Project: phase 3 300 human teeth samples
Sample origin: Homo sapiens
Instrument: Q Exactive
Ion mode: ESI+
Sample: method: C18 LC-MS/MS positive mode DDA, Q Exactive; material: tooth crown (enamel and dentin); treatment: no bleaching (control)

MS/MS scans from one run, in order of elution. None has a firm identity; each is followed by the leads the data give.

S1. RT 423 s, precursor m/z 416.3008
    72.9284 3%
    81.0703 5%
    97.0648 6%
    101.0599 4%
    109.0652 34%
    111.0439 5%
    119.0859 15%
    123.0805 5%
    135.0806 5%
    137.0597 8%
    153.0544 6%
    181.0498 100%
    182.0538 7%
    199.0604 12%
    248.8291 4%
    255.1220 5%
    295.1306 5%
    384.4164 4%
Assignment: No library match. Formula: undetermined. By mass alone: 119.0859 C9H11+, 109.0652 C7H9O+.

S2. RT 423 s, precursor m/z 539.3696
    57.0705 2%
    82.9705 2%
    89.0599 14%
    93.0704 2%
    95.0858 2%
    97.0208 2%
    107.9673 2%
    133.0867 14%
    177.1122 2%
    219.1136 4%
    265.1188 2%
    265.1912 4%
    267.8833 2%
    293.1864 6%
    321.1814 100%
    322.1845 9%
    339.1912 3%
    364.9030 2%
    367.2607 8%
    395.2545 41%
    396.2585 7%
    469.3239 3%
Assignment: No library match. Formula candidates: C29H51N2O7+, score 0.45. By mass alone: 133.0867 C6H13O3+, 89.0599 C4H9O2+.

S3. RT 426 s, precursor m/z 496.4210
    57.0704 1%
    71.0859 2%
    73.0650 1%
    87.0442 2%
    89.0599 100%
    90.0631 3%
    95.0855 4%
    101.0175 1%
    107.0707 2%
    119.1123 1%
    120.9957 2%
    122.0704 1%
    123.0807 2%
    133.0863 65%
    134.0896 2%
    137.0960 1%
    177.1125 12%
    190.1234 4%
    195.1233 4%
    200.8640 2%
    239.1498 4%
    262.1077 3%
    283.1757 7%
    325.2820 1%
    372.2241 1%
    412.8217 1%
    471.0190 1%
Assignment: C26H58NO7+; most likely C26H54O7 as [M+NH4]+. No structure assigned.
Peaks: 283.1757 C12H27O7+; 239.1498 C10H23O6+
Chance of each structure for C26H54O7 [M+NH4]+: 30% 3,6,9,12,15,18-Hexaoxadotriacontan-1-ol, CCCCCCCCCCCCCCOCCOCCOCCOCCOCCOCCO; 7% CCCCCCCCCCCCC(C)OCCOCCOCCOCCOCCOCCO (in silico); 63% something else

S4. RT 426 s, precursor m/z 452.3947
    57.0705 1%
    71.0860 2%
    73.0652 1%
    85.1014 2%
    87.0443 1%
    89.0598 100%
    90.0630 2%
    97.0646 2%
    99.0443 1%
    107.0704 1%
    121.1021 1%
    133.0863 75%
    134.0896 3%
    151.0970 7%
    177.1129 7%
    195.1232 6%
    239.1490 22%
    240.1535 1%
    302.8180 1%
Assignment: Likely CCCCCCCCCCCCCCOCCOCCOCCOCCOCCO or a close isomer (C24H50O6, [M+NH4]+). Likely class: Organooxygen compounds.
Peaks: 239.1490 C10H23O6+; 195.1232 C8H19O5+; 151.0970 C6H15O4+
Chance of each structure for C24H50O6 [M+NH4]+: 74% CCCCCCCCCCCCCCOCCOCCOCCOCCOCCO; 26% something else

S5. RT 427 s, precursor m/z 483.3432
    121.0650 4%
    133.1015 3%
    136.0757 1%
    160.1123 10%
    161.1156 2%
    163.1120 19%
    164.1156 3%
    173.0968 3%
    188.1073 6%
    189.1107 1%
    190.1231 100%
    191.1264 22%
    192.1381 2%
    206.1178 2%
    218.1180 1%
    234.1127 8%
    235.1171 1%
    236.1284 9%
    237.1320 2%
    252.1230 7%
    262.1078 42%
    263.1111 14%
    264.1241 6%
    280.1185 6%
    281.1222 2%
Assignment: Ion formula probably C26H47N2O6+. Another ion of the same compound would help confirm this.
Peaks: 264.1241 C14H18NO4+; 262.1078 C14H16NO4+; 252.1230 C13H18NO4+; 236.1284 C13H18NO3+; 234.1127 C13H16NO3+; 190.1231 C12H16NO+; 188.1073 C12H14NO+; 163.1120 C11H15O+; 160.1123 C11H14N+

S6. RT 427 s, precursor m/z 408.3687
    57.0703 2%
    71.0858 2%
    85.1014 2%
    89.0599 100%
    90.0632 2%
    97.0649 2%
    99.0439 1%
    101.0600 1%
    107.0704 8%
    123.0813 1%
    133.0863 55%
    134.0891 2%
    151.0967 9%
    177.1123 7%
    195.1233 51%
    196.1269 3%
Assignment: Tentatively 2-[2-[2-(2-tetradecoxyethoxy)ethoxy]ethoxy]ethanol, CCCCCCCCCCCCCCOCCOCCOCCOCCO or a related isomer (C22H46O5, [M+NH4]+). Likely class: Organooxygen compounds.
Peaks: 195.1233 C8H19O5+; 151.0967 C6H15O4+; 107.0704 C4H11O3+
Chance of each structure for C22H46O5 [M+NH4]+: 65% 2-[2-[2-(2-tetradecoxyethoxy)ethoxy]ethoxy]ethanol, CCCCCCCCCCCCCCOCCOCCOCCOCCO; 35% something else

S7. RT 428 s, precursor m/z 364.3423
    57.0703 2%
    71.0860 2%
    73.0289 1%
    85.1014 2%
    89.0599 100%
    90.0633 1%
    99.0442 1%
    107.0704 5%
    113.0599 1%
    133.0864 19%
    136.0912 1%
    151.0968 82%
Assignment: Tentatively 2-[2-(2-tetradecoxyethoxy)ethoxy]ethanol, CCCCCCCCCCCCCCOCCOCCOCCO or a related isomer (C20H42O4, [M+NH4]+). Likely class: Organooxygen compounds.
Peaks: 151.0968 C6H15O4+; 107.0704 C4H11O3+
Chance of each structure for C20H42O4 [M+NH4]+: 60% 2-[2-(2-tetradecoxyethoxy)ethoxy]ethanol, CCCCCCCCCCCCCCOCCOCCOCCO; 40% something else

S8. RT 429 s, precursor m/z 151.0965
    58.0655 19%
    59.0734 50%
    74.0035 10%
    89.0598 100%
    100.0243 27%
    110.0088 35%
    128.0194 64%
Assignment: [M+H]+ of C6H14O4, probably Triethylene glycol, OCCOCCOCCO. Much of the strong signal is not assigned to this ion.

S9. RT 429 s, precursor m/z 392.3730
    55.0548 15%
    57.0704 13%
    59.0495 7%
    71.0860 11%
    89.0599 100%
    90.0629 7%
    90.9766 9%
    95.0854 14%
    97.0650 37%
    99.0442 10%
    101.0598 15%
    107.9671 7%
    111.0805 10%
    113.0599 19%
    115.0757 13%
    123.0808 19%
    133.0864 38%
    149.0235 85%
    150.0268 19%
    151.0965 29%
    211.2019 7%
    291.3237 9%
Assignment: Tentatively 2-[2-(2-hexadecoxyethoxy)ethoxy]ethanol, CCCCCCCCCCCCCCCCOCCOCCOCCO or a related isomer (C22H46O4, [M+NH4]+). A better scan would help confirm this.
Peaks: 151.0965 C6H15O4+; 123.0808 C8H11O+; 115.0757 C6H11O2+; 113.0599 C6H9O2+; 111.0805 C7H11O+; 101.0598 C5H9O2+; 99.0442 C5H7O2+; 97.0650 C6H9O+; 95.0854 C7H11+; 71.0860 C5H11+; 59.0495 C3H7O+; 57.0704 C4H9+; 55.0548 C4H7+
Chance of each structure for C22H46O4 [M+NH4]+: 56% 2-[2-(2-hexadecoxyethoxy)ethoxy]ethanol, CCCCCCCCCCCCCCCCOCCOCCOCCO; 44% something else

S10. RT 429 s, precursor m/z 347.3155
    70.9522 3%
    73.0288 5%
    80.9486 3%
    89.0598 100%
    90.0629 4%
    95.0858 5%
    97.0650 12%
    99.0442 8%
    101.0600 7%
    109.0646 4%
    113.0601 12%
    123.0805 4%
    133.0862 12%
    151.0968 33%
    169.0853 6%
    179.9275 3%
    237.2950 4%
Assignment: Tentatively 2-[2-(2-tetradecoxyethoxy)ethoxy]ethanol, CCCCCCCCCCCCCCOCCOCCOCCO or a related isomer (C20H42O4, [M+H]+). Likely class: Organooxygen compounds.
Peaks: 151.0968 C6H15O4+; 123.0805 C8H11O+; 113.0601 C6H9O2+; 109.0646 C7H9O+; 101.0600 C5H9O2+; 99.0442 C5H7O2+; 97.0650 C6H9O+; 95.0858 C7H11+; 73.0288 C3H5O2+
Chance of each structure for C20H42O4 [M+H]+: 55% 2-[2-(2-tetradecoxyethoxy)ethoxy]ethanol, CCCCCCCCCCCCCCOCCOCCOCCO; 45% something else

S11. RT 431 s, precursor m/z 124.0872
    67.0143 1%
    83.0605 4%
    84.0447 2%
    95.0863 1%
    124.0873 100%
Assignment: Composition C6H10N3+; not identified further.

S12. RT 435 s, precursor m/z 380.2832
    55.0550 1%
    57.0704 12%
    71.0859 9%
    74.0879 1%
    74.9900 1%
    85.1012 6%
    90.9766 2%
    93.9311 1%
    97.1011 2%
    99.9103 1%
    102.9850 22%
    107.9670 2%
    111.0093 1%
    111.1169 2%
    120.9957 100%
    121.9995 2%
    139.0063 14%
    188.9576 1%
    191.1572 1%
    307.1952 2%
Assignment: C19H42NO4S+; most likely C19H38O4S as [M+NH4]+. No structure assigned.
Peaks: 139.0063 C3H7O4S+; 120.9957 C3H5O3S+; 102.9850 C3H3O2S+; 85.1012 C6H13+; 71.0859 C5H11+; 57.0704 C4H9+

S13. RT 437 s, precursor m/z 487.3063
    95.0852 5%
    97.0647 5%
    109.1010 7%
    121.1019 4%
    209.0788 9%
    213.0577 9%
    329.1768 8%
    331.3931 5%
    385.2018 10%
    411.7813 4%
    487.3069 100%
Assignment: Ion formula probably C29H43O6+.
Peaks: 487.3069 C29H43O6+ (precursor); 385.2018 C23H29O5+; 329.1768 C20H25O4+; 121.1019 C9H13+; 109.1010 C8H13+; 97.0647 C6H9O+; 95.0852 C7H11+

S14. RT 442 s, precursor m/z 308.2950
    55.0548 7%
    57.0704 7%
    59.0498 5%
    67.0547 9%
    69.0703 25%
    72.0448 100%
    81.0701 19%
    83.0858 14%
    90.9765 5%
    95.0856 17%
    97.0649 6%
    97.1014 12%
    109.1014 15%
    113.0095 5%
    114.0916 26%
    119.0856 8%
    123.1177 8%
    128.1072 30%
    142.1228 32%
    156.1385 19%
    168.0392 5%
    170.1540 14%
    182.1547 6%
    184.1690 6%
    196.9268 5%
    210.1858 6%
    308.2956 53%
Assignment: A weak lead: FA 18:2 amide of dimethylamine, C20H37NO, [M+H]+.
Peaks: 308.2956 C20H38NO+ (precursor); 210.1858 C13H24NO+; 182.1547 C11H20NO+; 170.1540 C10H20NO+; 156.1385 C9H18NO+; 142.1228 C8H16NO+; 128.1072 C7H14NO+; 123.1177 C9H15+; 119.0856 C9H11+; 114.0916 C6H12NO+; 109.1014 C8H13+; 97.1014 C7H13+; 97.0649 C6H9O+; 95.0856 C7H11+; 83.0858 C6H11+; 81.0701 C6H9+; 72.0448 C3H6NO+; 69.0703 C5H9+; 67.0547 C5H7+; 59.0498 C3H7O+; 57.0704 C4H9+; 55.0548 C4H7+

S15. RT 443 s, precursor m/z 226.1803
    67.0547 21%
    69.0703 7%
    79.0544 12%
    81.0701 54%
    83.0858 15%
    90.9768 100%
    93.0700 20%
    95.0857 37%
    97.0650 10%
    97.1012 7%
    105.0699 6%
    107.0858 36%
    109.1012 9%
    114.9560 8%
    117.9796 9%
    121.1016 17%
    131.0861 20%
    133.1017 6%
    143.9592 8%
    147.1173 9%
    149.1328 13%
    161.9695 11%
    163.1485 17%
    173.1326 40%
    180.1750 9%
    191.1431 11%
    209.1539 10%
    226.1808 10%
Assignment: Composition C13H24NO2+; not identified further. A better scan would help confirm this.
Peaks: 226.1808 C13H24NO2+ (precursor); 209.1539 C13H21O2+; 191.1431 C13H19O+; 180.1750 C12H22N+; 173.1326 C13H17+; 163.1485 C12H19+; 149.1328 C11H17+; 147.1173 C11H15+; 133.1017 C10H13+; 131.0861 C10H11+; 121.1016 C9H13+; 109.1012 C8H13+; 107.0858 C8H11+; 105.0699 C8H9+; 97.1012 C7H13+; 97.0650 C6H9O+; 95.0857 C7H11+; 93.0700 C7H9+; 83.0858 C6H11+; 81.0701 C6H9+; 79.0544 C6H7+; 69.0703 C5H9+; 67.0547 C5H7+

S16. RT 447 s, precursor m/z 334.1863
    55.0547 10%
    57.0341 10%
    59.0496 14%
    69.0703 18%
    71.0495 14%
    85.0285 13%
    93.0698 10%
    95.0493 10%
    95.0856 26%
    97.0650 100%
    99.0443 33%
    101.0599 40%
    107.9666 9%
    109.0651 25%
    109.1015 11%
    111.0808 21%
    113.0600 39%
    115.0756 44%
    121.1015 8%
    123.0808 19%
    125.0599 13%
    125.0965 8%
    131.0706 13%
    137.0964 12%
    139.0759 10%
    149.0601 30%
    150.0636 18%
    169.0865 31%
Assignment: C15H28NO7+; most likely C15H24O7 as [M+NH4]+. No structure assigned.
Peaks: 169.0865 C9H13O3+; 149.0601 C9H9O2+; 139.0759 C8H11O2+; 137.0964 C9H13O+; 131.0706 C6H11O3+; 125.0965 C8H13O+; 125.0599 C7H9O2+; 123.0808 C8H11O+; 121.1015 C9H13+; 115.0756 C6H11O2+; 113.0600 C6H9O2+; 111.0808 C7H11O+; 109.1015 C8H13+; 109.0651 C7H9O+; 101.0599 C5H9O2+; 99.0443 C5H7O2+; 97.0650 C6H9O+; 95.0856 C7H11+; 95.0493 C6H7O+; 93.0698 C7H9+; 85.0285 C4H5O2+; 71.0495 C4H7O+; 69.0703 C5H9+; 59.0496 C3H7O+; 57.0341 C3H5O+; 55.0547 C4H7+
Chance of each structure for C15H24O7 [M+NH4]+: 11% CC1(C)OCC(C2OC(C)(C)OC2C2OC(C)(C)OC2=O)O1; 89% something else

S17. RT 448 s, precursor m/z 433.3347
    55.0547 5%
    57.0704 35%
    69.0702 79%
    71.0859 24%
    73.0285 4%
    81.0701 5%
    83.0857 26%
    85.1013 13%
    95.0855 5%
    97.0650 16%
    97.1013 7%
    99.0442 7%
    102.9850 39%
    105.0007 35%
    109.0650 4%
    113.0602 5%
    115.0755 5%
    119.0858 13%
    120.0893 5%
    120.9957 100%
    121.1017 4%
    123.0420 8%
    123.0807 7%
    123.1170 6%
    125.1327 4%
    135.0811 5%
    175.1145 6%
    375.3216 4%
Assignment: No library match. Formula candidates: C24H49O4S+, score 0.55. The first would be C24H48O4S as [M+H]+. Under C24H49O4S+: fragments: 135.0811 C9H11O+, 125.1327 C9H17+, 123.1170 C9H15+, 123.0807 C8H11O+, 121.1017 C9H13+, 120.9957 C3H5O3S+, 119.0858 C9H11+, 115.0755 C6H11O2+, 113.0602 C6H9O2+, 105.0007 C3H5O2S+, 102.9850 C3H3O2S+, 99.0442 C5H7O2+, 97.1013 C7H13+, 97.0650 C6H9O+, 95.0855 C7H11+, 85.1013 C6H13+, 83.0857 C6H11+, 81.0701 C6H9+, 71.0859 C5H11+, 69.0702 C5H9+, 57.0704 C4H9+, 55.0547 C4H7+.

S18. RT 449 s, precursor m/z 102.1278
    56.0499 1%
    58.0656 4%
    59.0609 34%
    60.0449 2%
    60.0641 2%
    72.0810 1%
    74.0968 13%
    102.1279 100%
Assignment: Composition C6H16N+; not identified further.

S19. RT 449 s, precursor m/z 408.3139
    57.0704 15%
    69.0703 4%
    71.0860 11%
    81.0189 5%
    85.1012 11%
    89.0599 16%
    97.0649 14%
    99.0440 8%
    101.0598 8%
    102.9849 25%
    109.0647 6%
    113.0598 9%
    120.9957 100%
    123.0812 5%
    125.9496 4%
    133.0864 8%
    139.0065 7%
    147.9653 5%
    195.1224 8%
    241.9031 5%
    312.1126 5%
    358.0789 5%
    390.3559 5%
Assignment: C21H46NO4S+; most likely C21H42O4S as [M+NH4]+. No structure assigned.
Peaks: 139.0065 C3H7O4S+; 123.0812 C8H11O+; 120.9957 C3H5O3S+; 113.0598 C6H9O2+; 109.0647 C7H9O+; 102.9849 C3H3O2S+; 101.0598 C5H9O2+; 99.0440 C5H7O2+; 97.0649 C6H9O+; 85.1012 C6H13+; 81.0189 CH5O4+; 71.0860 C5H11+; 69.0703 C5H9+; 57.0704 C4H9+
